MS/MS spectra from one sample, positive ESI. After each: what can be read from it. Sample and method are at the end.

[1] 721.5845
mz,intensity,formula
125.0000,1,
184.0738,88,C5H15NO4P+
252.2719,2,
264.2686,10,C18H34N+
282.2825,1,
429.3735,6,
446.4344,1,
447.3542,1,
464.4459,15,C30H58NO2+
465.4488,1,
469.3390,4,C22H50N2O6P+
469.3741,1,
482.4555,3,
704.5237,94,
721.5848,100,C39H82N2O7P+ (precursor)
ID: Ion formula probably C39H82N2O7P+. RT 5.4 min.

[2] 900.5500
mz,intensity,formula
184.0731,6,
550.3279,1,
568.3373,1,
695.5015,2,
717.4854,18,
841.4770,19,C49H71NaO8P+ (C3H9N lost)
878.5714,26,
897.6752,1,
900.5504,100,C52H80NNaO8P+ (precursor)
ID: Ion formula probably C52H80NNaO8P+. RT 5.5 min.

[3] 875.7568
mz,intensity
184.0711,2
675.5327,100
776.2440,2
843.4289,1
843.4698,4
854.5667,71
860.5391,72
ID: A weak lead: PC O-42:1, C50H100NO7P, [M+NH4]+. Much of the strong signal is not assigned to this ion. RT 5.5 min.

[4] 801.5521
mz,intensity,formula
163.1113,2,
203.1426,10,C14H19O+
219.1740,100,C15H23O+
219.7932,5,
219.8057,6,
219.9227,3,
220.0285,12,
220.0490,1,
220.1479,9,
220.2555,12,
221.0620,1,
221.8874,1,
222.1596,1,
222.9928,1,
223.1740,1,
560.2755,4,
566.3595,5,
616.3381,3,
672.4014,4,C40H54N3O6+ (C8H19N lost)
728.4643,19,C44H62N3O6+ (C4H11N lost)
784.5253,56,C48H70N3O6+ (NH3 lost)
799.0001,5,
801.5524,85,C48H73N4O6+ (precursor)
ID: Tentatively Irganox 3114, CC(C)(C)c1cc(Cn2c(=O)n(Cc3cc(C(C)(C)C)c(O)c(C(C)(C)C)c3)c(=O)n(Cc3cc(C(C)(C)C)c(O)c(C(C)(C)C)c3)c2=O)cc(C(C)(C)C)c1O (C48H69N3O6, [M+NH4]+). Class: Benzene and substituted derivatives. RT 5.6 min.
Chance of each structure for C48H69N3O6 [M+NH4]+: Irganox 3114, CC(C)(C)c1cc(Cn2c(=O)n(Cc3cc(C(C)(C)C)c(O)c(C(C)(C)C)c3)c(=O)n(Cc3cc(C(C)(C)C)c(O)c(C(C)(C)C)c3)c2=O)cc(C(C)(C)C)c1O: 0.66 | something else: 0.34

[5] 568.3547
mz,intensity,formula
143.0978,1,
145.0977,1,
161.0956,2,
161.1301,2,
170.1117,1,
175.1478,2,
185.1371,2,
187.1185,1,
203.1418,23,C14H19O+
219.1735,100,C15H23O+
327.0724,5,
383.1406,9,C22H24O4P+ (C12H27N lost)
439.1998,30,
495.2664,24,C30H40O4P+ (C4H11N lost)
533.5012,1,
551.3292,57,C34H48O4P+ (NH3 lost)
551.4908,4,
552.0628,1,
568.3604,8,C34H51NO4P+ (precursor)
ID: Ion C34H51NO4P+, likely [M+NH4]+ of C34H47O4P; structure open. A better scan would help confirm this. RT 5.6 min.
Chance of each structure for C34H47O4P [M+NH4]+: bis(2,4-ditert-butylphenyl) phenyl phosphate, CC(C)(C)c1ccc(OP(=O)(Oc2ccccc2)Oc2ccc(C(C)(C)C)cc2C(C)(C)C)c(C(C)(C)C)c1: 0.18 | CC(C)(C)c1ccc(OP(=O)(Oc2ccc(C(C)(C)C)cc2)Oc2ccc(C(C)(C)C)cc2C(C)(C)C)cc1 (in silico): 0.10 | something else: 0.72

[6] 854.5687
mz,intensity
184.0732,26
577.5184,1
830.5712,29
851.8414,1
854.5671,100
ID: Ion formula probably C50H81NO8P+. RT 5.7 min.

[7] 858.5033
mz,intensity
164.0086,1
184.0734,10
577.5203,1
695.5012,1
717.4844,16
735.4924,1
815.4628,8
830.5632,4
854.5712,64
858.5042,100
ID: Ion formula probably C49H74NNaO8P+. RT 5.7 min.

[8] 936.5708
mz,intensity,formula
184.0731,7,C5H15NO4P+
385.2743,1,
398.2674,1,
677.5444,5,
695.4977,1,
717.4786,20,
721.5189,3,
725.5530,2,
726.5443,3,
727.5562,37,
749.1664,1,
751.5660,82,
804.5585,15,
815.4578,8,
836.5386,1,
854.5674,47,C50H81NO8P+ (C4H2O2 lost)
858.5056,68,C51H73NO8P+ (C3H10O2 lost)
862.5648,12,
876.4749,4,
878.5699,24,C52H81NO8P+ (C2H2O2 lost)
912.5673,42,
936.5746,100,C54H83NO10P+ (precursor)
ID: Likely the lipid PS 48:12 (C54H82NO10P, [M+H]+). A better scan would help confirm this. RT 5.7 min.

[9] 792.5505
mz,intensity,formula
184.0731,26,C5H15NO4P+
385.2752,1,
699.5804,2,
703.5739,1,
717.5911,26,
790.0235,1,
792.5543,100,C45H79NO8P+ (precursor)
ID: Ion formula probably C45H79NO8P+. RT 5.7 min.

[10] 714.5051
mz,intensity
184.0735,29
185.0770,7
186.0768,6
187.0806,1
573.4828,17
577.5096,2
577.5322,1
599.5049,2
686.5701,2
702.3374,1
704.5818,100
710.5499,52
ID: Ion formula probably C39H73NO8P+. Much of the strong signal is not assigned to this ion. RT 5.9 min.

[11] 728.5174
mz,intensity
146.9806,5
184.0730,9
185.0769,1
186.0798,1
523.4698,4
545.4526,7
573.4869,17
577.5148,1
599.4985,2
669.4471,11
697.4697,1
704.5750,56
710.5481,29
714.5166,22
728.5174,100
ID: Ion formula probably C40H75NO8P+. A better scan would help confirm this. RT 5.9 min.

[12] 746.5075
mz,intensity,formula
184.0733,7,C5H15NO4P+
185.0740,2,
282.2797,3,
336.2264,2,
341.3045,10,C21H41O3+
357.2430,1,
359.2574,9,C23H35O3+
361.2792,2,
362.2477,3,
385.2744,9,C25H37O3+
388.2607,6,C20H39NO4P+
428.3836,1,
445.3596,2,
508.2828,1,
579.4688,2,
605.4769,1,
605.5016,3,
627.5340,100,C41H71O4+ (C2H2NO3P lost)
720.5049,33,C42H73O7P+•
746.5145,56,C43H73NO7P+ (precursor)
ID: Ion formula probably C43H73NO7P+. A better scan would help confirm this. RT 5.9 min.

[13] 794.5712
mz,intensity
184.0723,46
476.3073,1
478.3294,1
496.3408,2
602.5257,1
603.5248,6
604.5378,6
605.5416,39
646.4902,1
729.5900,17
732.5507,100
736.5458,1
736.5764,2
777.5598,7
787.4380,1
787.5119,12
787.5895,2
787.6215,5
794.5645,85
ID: Composition C45H81NO8P+; not identified further. RT 6.0 min.

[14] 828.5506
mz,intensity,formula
146.9814,1,
184.0733,2,
623.5002,2,
645.4851,16,
769.4775,18,C43H71NaO8P+ (C3H9N lost)
806.5667,1,
807.5707,1,
808.5760,6,
809.5807,9,
825.9066,1,
828.5507,100,C46H80NNaO8P+ (precursor)
ID: Ion C46H80NNaO8P+, likely [M+Na]+ of C46H80NO8P; structure open. Class: Glycerophospholipids. RT 6.1 min.

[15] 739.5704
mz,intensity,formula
184.0732,22,
185.0771,4,
556.5029,12,
680.4963,17,C37H72NNaO6P+ (C3H9N lost)
721.5574,100,C40H79N2NaO5P+ (H2O lost)
739.5706,71,C40H81N2NaO6P+ (precursor)
ID: Likely the lipid SM 35:1;O2 (C40H81N2O6P, [M+Na]+). A better scan would help confirm this. RT 6.1 min.

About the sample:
Organism or sample type: Mus musculus
Material: retinal tissue
Genotype: Abca1/Abcg1 double knockout, rod specific
Time: 1 year old
Dataset: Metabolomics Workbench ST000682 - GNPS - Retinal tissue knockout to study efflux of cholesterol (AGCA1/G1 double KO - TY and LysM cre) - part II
